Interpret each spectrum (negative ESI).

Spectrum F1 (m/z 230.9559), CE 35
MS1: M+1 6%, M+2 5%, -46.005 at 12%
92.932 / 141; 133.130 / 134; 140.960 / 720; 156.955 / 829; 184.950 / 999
Likely inorganic or metal-containing ion. This scan alone may not settle the call. (p = 0.78). Retention 769 s.

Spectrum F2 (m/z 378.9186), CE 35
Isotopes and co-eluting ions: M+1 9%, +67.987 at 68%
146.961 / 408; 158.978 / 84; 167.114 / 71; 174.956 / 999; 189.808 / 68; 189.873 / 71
Likely inorganic or metal-containing ion. This scan alone may not settle the call. (p = 0.78). Retention 769 s.

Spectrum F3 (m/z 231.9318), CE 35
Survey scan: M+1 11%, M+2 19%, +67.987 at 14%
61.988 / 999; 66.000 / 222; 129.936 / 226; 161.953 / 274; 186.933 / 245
Likely inorganic or metal-containing ion. This scan alone may not settle the call. (p = 0.78). Retention 769 s.

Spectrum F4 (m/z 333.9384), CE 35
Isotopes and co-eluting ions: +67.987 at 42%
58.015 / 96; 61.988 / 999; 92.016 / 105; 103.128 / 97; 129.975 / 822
Likely salt cluster ion: C4NO7F6Na2-. This scan alone may not settle the call. (p = 0.95). Retention 769 s.

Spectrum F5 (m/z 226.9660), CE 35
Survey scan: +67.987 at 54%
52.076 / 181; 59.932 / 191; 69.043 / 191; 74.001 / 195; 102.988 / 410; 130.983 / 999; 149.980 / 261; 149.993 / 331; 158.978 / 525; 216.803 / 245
Likely inorganic or metal-containing ion. (p = 0.80). Retention 769 s.

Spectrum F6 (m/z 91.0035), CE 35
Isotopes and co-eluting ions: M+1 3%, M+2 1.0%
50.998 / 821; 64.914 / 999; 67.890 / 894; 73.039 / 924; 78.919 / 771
Likely inorganic or metal-containing ion. (p = 0.65). Retention 770 s.

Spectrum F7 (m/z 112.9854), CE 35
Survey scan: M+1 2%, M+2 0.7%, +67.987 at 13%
68.995 / 999 CF3- loss of CO2; 84.990 / 35
Tentatively Trifluoroacetic acid, O=C(O)C(F)(F)F (C2HF3O2, [M-H]-). (p = 0.60). Retention 770 s.
Chance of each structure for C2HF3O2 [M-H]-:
- Trifluoroacetic acid, O=C(O)C(F)(F)F (0.60)
- none of these (0.40)

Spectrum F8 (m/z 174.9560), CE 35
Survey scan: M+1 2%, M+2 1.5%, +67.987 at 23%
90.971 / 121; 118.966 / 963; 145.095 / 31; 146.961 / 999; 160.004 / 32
Likely calcium adduct ion: CaC3H3O6-. (p = 0.89). Retention 770 s.

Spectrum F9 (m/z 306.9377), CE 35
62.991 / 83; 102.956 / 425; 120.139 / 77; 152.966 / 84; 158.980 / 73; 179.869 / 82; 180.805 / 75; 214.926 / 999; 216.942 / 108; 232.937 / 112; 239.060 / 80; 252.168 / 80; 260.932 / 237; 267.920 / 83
Likely inorganic or metal-containing ion. (p = 0.80). Retention 771 s.

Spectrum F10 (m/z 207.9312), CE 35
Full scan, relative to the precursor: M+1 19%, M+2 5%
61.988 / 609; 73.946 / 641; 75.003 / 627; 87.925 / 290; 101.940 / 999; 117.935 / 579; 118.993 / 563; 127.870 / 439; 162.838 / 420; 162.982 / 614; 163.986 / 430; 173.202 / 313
Likely inorganic or metal-containing ion. (p = 0.80). Retention 771 s.

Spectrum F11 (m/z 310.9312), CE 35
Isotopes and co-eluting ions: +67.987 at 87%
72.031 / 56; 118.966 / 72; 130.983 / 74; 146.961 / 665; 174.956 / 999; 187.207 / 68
Likely inorganic or metal-containing ion. (p = 0.80). Retention 771 s.

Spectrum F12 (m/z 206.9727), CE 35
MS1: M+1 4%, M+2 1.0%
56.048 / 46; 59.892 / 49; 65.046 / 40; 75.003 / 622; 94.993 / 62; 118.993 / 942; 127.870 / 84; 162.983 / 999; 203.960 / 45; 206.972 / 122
Likely inorganic or metal-containing ion. This scan alone may not settle the call. (p = 0.78). Retention 772 s.

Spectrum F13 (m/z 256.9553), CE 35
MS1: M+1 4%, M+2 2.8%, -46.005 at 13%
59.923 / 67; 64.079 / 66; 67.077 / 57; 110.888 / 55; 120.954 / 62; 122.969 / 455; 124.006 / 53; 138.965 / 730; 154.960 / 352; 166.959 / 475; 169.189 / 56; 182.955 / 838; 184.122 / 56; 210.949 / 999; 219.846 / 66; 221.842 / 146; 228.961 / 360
Likely inorganic or metal-containing ion. (p = 0.80). Retention 772 s.

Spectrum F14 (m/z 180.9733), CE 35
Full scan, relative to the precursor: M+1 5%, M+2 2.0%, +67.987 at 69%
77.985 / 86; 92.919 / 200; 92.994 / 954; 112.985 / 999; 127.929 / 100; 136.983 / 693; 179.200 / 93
Likely inorganic or metal-containing ion. (p = 0.80). Retention 772 s.

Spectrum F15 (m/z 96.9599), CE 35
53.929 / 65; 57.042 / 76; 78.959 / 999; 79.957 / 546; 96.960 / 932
Likely inorganic or metal-containing ion. This scan alone may not settle the call. (p = 0.78) The spectrum may be mixed. Retention 772 s.

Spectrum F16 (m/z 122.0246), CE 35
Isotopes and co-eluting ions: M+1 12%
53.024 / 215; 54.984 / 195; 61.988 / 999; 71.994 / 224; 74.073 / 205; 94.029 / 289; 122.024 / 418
Ion formula probably C6H4NO2-. This scan alone may not settle the call. Some main peaks are unassigned, so the spectrum may be mixed. Retention 772 s.

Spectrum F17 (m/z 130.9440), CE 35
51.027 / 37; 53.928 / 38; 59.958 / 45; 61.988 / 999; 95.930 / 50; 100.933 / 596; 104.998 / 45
Likely inorganic or metal-containing ion. This scan alone may not settle the call. (p = 0.78) The spectrum may be mixed. Retention 773 s.

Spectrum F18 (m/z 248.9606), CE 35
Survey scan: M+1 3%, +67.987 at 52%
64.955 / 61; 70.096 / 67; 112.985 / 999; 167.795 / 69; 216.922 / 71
Likely inorganic or metal-containing ion. (p = 0.65). Retention 774 s.

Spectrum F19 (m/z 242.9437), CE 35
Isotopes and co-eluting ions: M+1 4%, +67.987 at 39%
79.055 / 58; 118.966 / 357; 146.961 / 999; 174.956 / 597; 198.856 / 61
Likely inorganic or metal-containing ion. This scan alone may not settle the call. (p = 0.78). Retention 774 s.

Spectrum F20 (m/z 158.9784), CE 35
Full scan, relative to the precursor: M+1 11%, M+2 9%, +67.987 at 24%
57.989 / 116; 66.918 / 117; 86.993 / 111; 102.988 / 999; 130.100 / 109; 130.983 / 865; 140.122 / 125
Likely magnesium adduct ion: MgC3H3O6-. (p = 0.86). Retention 774 s.

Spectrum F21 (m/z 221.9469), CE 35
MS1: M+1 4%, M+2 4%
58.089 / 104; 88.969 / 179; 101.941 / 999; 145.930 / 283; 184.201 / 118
Likely inorganic or metal-containing ion. (p = 0.65). Retention 774 s.

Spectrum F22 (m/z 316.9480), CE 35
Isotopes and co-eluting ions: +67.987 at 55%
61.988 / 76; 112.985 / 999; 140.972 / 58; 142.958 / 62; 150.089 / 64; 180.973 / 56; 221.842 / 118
Likely inorganic or metal-containing ion. (p = 0.80). Retention 774 s.

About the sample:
Species: Vibrio cholerae
MS platform: Thermo Fusion Orbitrap
This injection: material: bacterial cells; strain: N16961 background; method: rp neg; sample source: Bacterial origin; factor: mutanat
Dataset: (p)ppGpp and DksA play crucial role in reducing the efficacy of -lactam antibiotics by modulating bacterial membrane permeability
